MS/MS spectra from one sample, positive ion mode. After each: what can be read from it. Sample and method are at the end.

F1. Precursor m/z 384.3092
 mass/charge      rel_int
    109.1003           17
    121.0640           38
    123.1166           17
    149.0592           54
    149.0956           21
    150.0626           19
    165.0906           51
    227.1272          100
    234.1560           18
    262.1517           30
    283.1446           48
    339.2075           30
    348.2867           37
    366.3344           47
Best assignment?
Fragments with one fitting formula: 123.1166 C9H15+, 109.1003 C8H13+. Elutes at 15.0 min.

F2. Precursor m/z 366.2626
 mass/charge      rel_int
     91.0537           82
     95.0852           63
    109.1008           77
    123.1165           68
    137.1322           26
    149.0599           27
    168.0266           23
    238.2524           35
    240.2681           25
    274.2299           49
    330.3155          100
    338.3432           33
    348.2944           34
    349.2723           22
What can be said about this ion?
Fragments with one fitting formula: 137.1322 C10H17+, 123.1165 C9H15+, 109.1008 C8H13+, 95.0852 C7H11+, 91.0537 C7H7+. Commonly read as 91.0537 (benzyl or tropylium), though other structures fit. Elutes at 16.5 min.

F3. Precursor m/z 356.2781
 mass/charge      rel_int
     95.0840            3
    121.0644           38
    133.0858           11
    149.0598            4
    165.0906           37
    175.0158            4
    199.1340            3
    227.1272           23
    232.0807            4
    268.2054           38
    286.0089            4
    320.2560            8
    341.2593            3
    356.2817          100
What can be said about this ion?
Fragments with one fitting formula: 133.0858 C6H13O3+. Commonly read as 133.0858 (polyethylene glycol unit), though other structures fit. Elutes at 13.8 min.

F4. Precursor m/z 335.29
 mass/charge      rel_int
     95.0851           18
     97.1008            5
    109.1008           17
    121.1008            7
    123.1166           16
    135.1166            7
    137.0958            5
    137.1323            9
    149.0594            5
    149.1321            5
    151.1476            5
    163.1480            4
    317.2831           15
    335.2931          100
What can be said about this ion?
Fragments with one fitting formula: 135.1166 C10H15+, 123.1166 C9H15+, 121.1008 C9H13+, 109.1008 C8H13+, 97.1008 C7H13+, 95.0851 C7H11+. Elutes at 16.8 min.

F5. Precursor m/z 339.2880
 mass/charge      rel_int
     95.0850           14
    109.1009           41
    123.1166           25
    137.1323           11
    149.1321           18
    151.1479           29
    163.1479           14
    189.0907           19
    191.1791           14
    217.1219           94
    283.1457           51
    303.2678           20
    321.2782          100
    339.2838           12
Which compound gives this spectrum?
Fragments with one fitting formula: 163.1479 C12H19+, 151.1479 C11H19+, 149.1321 C11H17+, 137.1323 C10H17+, 123.1166 C9H15+, 109.1009 C8H13+, 95.0850 C7H11+. Elutes at 15.2 min.

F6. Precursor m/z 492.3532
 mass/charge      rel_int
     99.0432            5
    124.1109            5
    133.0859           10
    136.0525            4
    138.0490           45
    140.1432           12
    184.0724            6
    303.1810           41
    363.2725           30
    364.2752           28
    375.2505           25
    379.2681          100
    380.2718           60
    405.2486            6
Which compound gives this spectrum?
Fragments with one fitting formula: 140.1432 C9H18N+, 133.0859 C6H13O3+. Elutes at 16.0 min.

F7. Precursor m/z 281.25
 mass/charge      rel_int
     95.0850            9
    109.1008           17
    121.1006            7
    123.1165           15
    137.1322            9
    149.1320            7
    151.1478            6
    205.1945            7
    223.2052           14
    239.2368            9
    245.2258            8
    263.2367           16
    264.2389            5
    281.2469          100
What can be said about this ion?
Unassigned. Elutes at 15.6 min.

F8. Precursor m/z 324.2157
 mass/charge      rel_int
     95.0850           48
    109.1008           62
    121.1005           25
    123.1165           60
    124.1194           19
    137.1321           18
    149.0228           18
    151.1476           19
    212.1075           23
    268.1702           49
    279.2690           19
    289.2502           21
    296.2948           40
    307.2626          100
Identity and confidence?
Fragments with one fitting formula: 151.1476 C11H19+, 137.1321 C10H17+, 123.1165 C9H15+, 121.1005 C9H13+, 109.1008 C8H13+, 95.0850 C7H11+. Elutes at 13.9 min.

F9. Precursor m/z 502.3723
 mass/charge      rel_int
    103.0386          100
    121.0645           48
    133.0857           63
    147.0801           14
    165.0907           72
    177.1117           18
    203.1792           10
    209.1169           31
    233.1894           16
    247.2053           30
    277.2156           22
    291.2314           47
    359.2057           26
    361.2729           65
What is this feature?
Fragments with one fitting formula: 133.0857 C6H13O3+, 103.0386 C4H7O3+. Commonly read as 133.0857 (polyethylene glycol unit), though other structures fit. Elutes at 15.3 min.

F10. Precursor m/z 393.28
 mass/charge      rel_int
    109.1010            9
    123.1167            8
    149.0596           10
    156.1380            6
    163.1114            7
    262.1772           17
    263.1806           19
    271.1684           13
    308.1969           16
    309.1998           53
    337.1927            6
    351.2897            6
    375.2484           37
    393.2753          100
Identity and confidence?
Fragments with one fitting formula: 163.1114 C11H15O+, 156.1380 C9H18NO+, 123.1167 C9H15+, 109.1010 C8H13+. Elutes at 15.4 min.

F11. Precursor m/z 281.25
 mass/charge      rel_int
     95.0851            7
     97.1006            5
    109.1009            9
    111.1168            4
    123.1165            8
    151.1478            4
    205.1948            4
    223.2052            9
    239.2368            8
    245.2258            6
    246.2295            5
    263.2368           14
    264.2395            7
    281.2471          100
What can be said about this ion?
Unassigned. Elutes at 16.7 min.

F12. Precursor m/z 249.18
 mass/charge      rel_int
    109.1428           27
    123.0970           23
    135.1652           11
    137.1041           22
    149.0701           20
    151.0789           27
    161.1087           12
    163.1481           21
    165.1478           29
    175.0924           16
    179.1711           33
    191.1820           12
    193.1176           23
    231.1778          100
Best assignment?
Unknown. Elutes at 15.3 min.

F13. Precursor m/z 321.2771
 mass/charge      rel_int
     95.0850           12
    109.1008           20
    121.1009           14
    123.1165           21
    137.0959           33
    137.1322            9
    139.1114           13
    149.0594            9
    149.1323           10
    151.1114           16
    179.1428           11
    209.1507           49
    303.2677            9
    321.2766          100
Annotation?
Fragments with one fitting formula: 151.1114 C10H15O+, 149.1323 C11H17+, 137.1322 C10H17+, 137.0959 C9H13O+, 123.1165 C9H15+, 121.1009 C9H13+, 109.1008 C8H13+, 95.0850 C7H11+. Elutes at 14.0 min.

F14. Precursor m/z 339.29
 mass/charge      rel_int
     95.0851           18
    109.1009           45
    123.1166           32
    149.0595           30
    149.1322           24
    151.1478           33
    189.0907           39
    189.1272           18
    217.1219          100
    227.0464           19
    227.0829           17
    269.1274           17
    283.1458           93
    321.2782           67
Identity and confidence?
Fragments with one fitting formula: 151.1478 C11H19+, 149.1322 C11H17+, 123.1166 C9H15+, 109.1009 C8H13+, 95.0851 C7H11+. Elutes at 13.1 min.

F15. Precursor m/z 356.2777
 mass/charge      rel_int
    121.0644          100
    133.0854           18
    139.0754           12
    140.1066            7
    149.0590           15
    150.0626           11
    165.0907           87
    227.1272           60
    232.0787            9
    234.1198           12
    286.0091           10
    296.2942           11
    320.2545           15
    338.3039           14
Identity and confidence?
Not annotated. Elutes at 12.7 min.

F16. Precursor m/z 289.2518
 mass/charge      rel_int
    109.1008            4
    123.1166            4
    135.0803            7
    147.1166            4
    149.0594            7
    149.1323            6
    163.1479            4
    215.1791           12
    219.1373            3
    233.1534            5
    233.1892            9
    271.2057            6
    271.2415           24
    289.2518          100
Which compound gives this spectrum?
Fragments with one fitting formula: 163.1479 C12H19+, 149.1323 C11H17+, 147.1166 C11H15+, 135.0803 C9H11O+, 123.1166 C9H15+, 109.1008 C8H13+. Elutes at 15.2 min.

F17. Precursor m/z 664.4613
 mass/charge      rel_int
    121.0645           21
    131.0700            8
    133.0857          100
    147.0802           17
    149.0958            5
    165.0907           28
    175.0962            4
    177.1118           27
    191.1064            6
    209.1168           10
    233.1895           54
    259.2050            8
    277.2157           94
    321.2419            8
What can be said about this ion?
Fragments with one fitting formula: 149.0958 C10H13O+, 133.0857 C6H13O3+, 131.0700 C6H11O3+. Commonly read as 133.0857 (polyethylene glycol unit), though other structures fit. Elutes at 12.7 min.

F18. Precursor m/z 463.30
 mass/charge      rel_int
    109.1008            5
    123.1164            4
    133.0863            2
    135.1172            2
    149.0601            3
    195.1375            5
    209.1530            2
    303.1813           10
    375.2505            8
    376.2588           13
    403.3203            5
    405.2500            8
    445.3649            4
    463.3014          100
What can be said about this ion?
Fragments with one fitting formula: 135.1172 C10H15+, 133.0863 C6H13O3+, 123.1164 C9H15+, 109.1008 C8H13+. Commonly read as 133.0863 (polyethylene glycol unit), though other structures fit. Elutes at 15.8 min.

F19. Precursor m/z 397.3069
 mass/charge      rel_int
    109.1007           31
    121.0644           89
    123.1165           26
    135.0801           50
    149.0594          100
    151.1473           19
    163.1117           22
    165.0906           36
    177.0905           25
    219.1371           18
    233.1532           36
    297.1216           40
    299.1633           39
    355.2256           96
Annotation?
Fragments with one fitting formula: 163.1117 C11H15O+, 151.1473 C11H19+, 123.1165 C9H15+, 109.1007 C8H13+. Elutes at 15.0 min.

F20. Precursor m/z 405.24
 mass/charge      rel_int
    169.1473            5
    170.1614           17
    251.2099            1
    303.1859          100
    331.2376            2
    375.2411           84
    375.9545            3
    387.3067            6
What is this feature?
Unassigned. Elutes at 14.4 min.

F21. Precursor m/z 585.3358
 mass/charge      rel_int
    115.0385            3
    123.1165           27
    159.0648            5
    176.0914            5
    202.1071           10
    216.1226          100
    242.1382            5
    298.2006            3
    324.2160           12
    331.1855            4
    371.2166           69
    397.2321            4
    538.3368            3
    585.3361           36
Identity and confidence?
Fragments with one fitting formula: 123.1165 C9H15+. Elutes at 14.3 min.

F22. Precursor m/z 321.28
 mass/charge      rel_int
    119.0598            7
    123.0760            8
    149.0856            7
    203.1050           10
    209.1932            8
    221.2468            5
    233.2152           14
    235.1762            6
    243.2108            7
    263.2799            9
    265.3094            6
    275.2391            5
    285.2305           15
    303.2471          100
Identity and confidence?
Fragments with one fitting formula: 119.0598 C7H7N2+. Elutes at 12.8 min.

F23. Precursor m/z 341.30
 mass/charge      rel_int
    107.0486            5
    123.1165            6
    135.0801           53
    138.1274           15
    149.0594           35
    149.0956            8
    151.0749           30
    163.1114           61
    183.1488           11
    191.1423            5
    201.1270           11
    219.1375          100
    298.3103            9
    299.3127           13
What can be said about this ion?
Fragments with one fitting formula: 138.1274 C9H16N+, 123.1165 C9H15+. Elutes at 16.1 min.

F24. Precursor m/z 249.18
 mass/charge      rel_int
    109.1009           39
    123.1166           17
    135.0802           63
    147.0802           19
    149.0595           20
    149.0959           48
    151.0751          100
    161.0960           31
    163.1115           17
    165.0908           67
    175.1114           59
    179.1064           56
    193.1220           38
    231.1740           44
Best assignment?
Unknown. Elutes at 16.7 min.

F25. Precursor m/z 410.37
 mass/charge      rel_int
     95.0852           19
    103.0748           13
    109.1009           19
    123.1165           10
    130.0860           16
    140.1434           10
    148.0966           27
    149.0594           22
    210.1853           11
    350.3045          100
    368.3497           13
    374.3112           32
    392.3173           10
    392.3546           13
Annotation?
Fragments with one fitting formula: 148.0966 C6H14NO3+, 140.1434 C9H18N+, 130.0860 C6H12NO2+, 123.1165 C9H15+, 109.1009 C8H13+, 95.0852 C7H11+. Elutes at 16.6 min.

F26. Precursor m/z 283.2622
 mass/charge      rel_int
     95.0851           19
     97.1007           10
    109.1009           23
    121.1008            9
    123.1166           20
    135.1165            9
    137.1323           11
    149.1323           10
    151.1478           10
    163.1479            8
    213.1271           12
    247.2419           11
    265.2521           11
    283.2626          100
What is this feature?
Fragments with one fitting formula: 151.1478 C11H19+, 137.1323 C10H17+, 123.1166 C9H15+, 109.1009 C8H13+, 97.1007 C7H13+, 95.0851 C7H11+. Elutes at 16.6 min.

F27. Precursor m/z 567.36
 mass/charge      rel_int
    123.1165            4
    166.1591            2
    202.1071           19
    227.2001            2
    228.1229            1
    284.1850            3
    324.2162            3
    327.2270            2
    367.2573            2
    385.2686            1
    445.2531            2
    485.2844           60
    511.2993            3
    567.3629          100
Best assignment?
Fragments with one fitting formula: 123.1165 C9H15+. Elutes at 13.6 min.

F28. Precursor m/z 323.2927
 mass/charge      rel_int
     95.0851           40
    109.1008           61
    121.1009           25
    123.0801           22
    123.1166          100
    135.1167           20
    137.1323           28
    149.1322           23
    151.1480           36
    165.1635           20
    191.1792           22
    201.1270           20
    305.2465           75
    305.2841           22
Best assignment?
Fragments with one fitting formula: 165.1635 C12H21+, 151.1480 C11H19+, 149.1322 C11H17+, 137.1323 C10H17+, 135.1167 C10H15+, 123.1166 C9H15+, 121.1009 C9H13+, 109.1008 C8H13+, 95.0851 C7H11+. Elutes at 14.9 min.

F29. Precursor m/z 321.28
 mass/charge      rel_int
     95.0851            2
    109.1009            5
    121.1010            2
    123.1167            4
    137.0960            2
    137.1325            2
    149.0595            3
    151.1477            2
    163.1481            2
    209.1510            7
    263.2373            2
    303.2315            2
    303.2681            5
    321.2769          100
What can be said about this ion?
Fragments with one fitting formula: 163.1481 C12H19+, 151.1477 C11H19+, 137.1325 C10H17+, 137.0960 C9H13O+, 123.1167 C9H15+, 121.1010 C9H13+, 109.1009 C8H13+, 95.0851 C7H11+. Elutes at 16.2 min.

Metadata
Source: Homo sapiens
Instrument: LTQ Orbitrap Velos
Study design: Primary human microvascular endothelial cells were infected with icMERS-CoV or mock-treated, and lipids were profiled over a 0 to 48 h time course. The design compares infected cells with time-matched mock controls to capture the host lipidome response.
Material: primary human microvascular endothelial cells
Treatment: mock infection
Extract: MPLEx chloroform phase (lipids)
Method: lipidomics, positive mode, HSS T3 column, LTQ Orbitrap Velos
Time: 24 h
Data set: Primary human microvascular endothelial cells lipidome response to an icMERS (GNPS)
